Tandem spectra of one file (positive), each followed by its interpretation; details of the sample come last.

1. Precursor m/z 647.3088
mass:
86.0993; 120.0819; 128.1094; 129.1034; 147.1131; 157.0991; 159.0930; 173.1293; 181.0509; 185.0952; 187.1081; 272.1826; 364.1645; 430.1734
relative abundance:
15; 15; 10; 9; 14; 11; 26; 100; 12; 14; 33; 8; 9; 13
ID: Fragments with one fitting formula: 159.0930 C10H11N2+, 147.1131 C6H15N2O2+, 129.1034 C6H13N2O+, 120.0819 C8H10N+. RT 220 s.

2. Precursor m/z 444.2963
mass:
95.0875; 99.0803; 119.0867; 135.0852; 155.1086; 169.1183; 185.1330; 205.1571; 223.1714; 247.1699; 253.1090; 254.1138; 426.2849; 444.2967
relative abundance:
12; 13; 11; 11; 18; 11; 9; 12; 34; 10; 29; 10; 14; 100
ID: Tentative composition C23H42NO7+. RT 247 s.

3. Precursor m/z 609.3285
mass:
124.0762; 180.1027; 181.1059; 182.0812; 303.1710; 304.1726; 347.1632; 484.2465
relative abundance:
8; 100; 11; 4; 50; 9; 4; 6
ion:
C7H10NO+; C10H14NO2+; -; -; C17H23N2O3+; -; C18H23N2O5+; C26H34N3O6+
ID: Ion C33H45N4O7+, likely [M+H]+ of C33H44N4O7; structure open. Likely class: Tetrapyrroles and derivatives. RT 266 s.
Structure candidates for C33H44N4O7 [M+H]+, most likely first: 0.30 CCC1=C(C)C(Cc2[nH]c(Cc3[nH]c(CC4NC(=O)C(C)=C4CCO)c(C)c3CCC(=O)O)c(CCC(=O)O)c2C)NC1=O; 0.04 CC=C1C(=O)NC(Cc2[nH]c(Cc3[nH]c(=CC4NC(=O)C(C)C4CC)c(=CO)c3CCC(=O)O)c(CCC(=O)O)c2C)C1C; 0.04 CCC1C(=O)NC(Cc2[nH]c(Cc3[nH]c(C=C4NC(=O)C(C)C4CC)c(C)c3CCC(=O)O)c(CCC(=O)O)c2C)C1=CO; 0.62 not listed

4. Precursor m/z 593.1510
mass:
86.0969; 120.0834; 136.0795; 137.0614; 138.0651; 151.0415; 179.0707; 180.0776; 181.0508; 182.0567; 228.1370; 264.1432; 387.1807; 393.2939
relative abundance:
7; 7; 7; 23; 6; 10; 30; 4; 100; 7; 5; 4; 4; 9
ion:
-; -; -; C8H9O2+; -; -; C10H11O3+; -; C9H9O4+; -; -; -; -; -
ID: Tentative composition C27H29O15+. RT 221 s.

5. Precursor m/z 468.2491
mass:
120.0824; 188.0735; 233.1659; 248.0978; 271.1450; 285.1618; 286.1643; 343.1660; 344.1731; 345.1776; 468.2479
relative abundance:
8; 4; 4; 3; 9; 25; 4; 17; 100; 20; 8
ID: The ion is C26H34N3O5+. Possibly formed in the source. RT 230 s.

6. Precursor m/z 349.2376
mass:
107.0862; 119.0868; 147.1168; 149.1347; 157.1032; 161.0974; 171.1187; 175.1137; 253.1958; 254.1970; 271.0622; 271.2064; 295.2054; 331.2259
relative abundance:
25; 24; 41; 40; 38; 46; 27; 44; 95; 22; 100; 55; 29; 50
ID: Ion C21H33O4+, likely [M+H]+ of C21H32O4; structure open. RT 224 s.

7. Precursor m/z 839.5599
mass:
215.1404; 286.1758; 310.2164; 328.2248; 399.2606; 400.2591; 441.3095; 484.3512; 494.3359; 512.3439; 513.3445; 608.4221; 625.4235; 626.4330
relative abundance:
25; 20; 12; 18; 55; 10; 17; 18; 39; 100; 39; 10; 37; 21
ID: Tentative composition C48H80NaO10+. This scan alone may not settle the call. RT 257 s.

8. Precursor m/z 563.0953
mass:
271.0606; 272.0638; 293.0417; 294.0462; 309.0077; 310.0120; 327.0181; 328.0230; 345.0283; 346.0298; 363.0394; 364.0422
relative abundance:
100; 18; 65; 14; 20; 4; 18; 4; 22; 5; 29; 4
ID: The ion is C30H20NaO10+. RT 261 s.

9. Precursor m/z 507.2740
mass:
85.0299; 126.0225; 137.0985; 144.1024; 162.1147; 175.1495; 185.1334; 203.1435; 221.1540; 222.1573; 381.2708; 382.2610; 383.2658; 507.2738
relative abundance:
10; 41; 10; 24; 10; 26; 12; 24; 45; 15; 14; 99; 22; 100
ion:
C4H5O2+; C2H8NO3S+; -; C7H14NO2+; -; C13H19+; C14H17+; C14H19O+; C14H21O2+; -; C19H41O5S+; C21H36NO5+; -; -
ID: Tentative composition C23H43N2O8S+. RT 236 s.

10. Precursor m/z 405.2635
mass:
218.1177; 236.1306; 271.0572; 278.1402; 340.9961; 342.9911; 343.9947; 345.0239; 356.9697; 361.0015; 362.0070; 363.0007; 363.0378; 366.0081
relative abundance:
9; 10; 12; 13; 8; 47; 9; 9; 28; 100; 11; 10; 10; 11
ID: Tentative composition C24H37O5+. This scan alone may not settle the call. Some main peaks are unassigned, so the spectrum may be mixed. RT 260 s.

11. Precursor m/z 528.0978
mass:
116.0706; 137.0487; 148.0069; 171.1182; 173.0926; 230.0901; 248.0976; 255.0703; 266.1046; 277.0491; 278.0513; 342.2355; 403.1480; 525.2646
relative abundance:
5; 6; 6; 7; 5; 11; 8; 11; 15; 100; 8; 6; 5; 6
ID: Fragments with one fitting formula: 173.0926 C7H13N2O3+, 171.1182 C13H15+. RT 234 s.

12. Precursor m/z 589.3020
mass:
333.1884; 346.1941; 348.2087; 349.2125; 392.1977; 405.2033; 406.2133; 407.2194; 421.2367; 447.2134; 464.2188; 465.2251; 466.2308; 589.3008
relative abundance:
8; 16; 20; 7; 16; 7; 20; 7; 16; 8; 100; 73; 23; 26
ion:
C23H25O2+; C22H24N3O+; C22H26N3O+; -; C23H26N3O3+; C21H29N2O6+; -; -; C22H33N2O6+; -; C26H30N3O5+; -; -; C33H41N4O6+ precursor
ID: Ion C33H41N4O6+, likely [M+H]+ of C33H40N4O6; structure open. Likely class: Tetrapyrroles and derivatives. RT 276 s.
Structure candidates for C33H40N4O6 [M+H]+, most likely first: 0.13 CC=C1C(=CC2=NC(=Cc3[nH]c(CC4NC(=O)C(CC)=C4C)c(C)c3CCC(=O)O)C(CCC(=O)O)=C2C)NC(=O)C1C (in silico); 0.87 not listed

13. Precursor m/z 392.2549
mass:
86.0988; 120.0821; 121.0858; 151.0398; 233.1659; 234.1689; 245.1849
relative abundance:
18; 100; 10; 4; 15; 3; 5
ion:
-; C8H10N+; -; -; C14H21N2O+; -; -
ID: [M+H]+ of C21H33N3O4; a weak lead is Phe-Leu-Ile, CCC(C)C(NC(=O)C(CC(C)C)NC(=O)C(N)Cc1ccccc1)C(=O)O or something close to it. Likely class: Polypeptides. RT 225 s.

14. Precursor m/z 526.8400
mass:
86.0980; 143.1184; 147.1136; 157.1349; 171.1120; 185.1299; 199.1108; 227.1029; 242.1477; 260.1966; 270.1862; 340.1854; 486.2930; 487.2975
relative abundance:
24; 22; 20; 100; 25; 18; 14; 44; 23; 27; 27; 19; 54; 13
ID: Fragments with one fitting formula: 157.1349 C8H17N2O+, 147.1136 C6H15N2O2+. RT 231 s.

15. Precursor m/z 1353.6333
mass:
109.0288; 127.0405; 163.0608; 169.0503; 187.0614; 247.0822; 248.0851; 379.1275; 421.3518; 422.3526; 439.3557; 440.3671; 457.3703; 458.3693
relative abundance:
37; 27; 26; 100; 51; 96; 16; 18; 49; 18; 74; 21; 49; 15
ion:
C6H5O2+; C6H7O3+; C6H11O5+; C8H9O4+; C8H11O5+; C10H15O7+; -; C15H23O11+; C30H45O+; -; -; C30H48O2+•; C30H49O3+; -
ID: Ion C63H101O31+, likely [M+H]+ of C63H100O31; structure open. RT 258 s.
Structure candidates for C63H100O31 [M+H]+, most likely first: 0.07 CC(=O)OCC1OC(OC2C(O)COC(OC3C(O)C(C)(C)CC4C5=CCC6C7(C)CCC(OC8OC(C(=O)O)C(O)C(O)C8OC8OC(CO)C(O)C(O)C8OC8OC(CO)C(O)C(O)C8O)C(C)(CO)C7CCC6(C)C5(C)CCC43C)C2O)C(O)C(O)C1OC(C)=O (in silico); 0.05 CC(=O)OCC1OC(OC2C(O)COC(OC3C(O)C(C)(C)CC4C5=CCC6C7(C)CCC(OC8OC(C(=O)O)C(O)C(O)C8OC8OC(CO)C(O)C(O)C8OC8OC(CO)C(O)C(O)C8O)C(C)(CO)C7CCC6(C)C5(C)CCC43C)C2O)C(O)C(OC(C)=O)C1O (in silico); 0.88 not listed

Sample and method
Source: Acinonyx jubatus
Mass spectrometer: maXis
Study: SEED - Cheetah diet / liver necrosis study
